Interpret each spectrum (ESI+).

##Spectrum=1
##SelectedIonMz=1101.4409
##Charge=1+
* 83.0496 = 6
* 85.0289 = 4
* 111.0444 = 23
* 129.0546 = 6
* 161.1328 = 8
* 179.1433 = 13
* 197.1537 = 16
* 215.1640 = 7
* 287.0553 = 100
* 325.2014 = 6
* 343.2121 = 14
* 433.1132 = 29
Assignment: Small ions: 161.1328 C12H17+, 129.0546 C6H9O3+, 111.0444 C6H7O2+, 83.0496 C5H7O+. No formula scored well. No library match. Observed at 269 s.

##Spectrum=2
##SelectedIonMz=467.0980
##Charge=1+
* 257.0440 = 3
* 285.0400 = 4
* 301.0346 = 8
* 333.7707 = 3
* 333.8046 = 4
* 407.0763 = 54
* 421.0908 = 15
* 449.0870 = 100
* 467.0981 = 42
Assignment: C24H19O10+; most likely C24H18O10 as [M+H]+. No structure assigned. Observed at 263 s.
Fragment ions: m/z 301.0346 C15H9O7+; m/z 407.0763 C22H15O8+ loss of C2H4O2; m/z 449.0870 C24H17O9+ loss of H2O; m/z 467.0981 C24H19O10+ (precursor)

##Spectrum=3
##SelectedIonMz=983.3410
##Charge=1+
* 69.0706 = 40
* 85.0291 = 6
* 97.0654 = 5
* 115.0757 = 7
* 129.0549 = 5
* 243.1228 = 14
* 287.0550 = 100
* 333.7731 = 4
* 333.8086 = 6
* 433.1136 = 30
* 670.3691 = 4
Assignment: Small ions: 129.0549 C6H9O3+, 115.0757 C6H11O2+, 85.0291 C4H5O2+. No formula scored well. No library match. Observed at 279 s.

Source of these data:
Source: Melilotus officinalis
Acquired on: Orbitrap Fusion
Run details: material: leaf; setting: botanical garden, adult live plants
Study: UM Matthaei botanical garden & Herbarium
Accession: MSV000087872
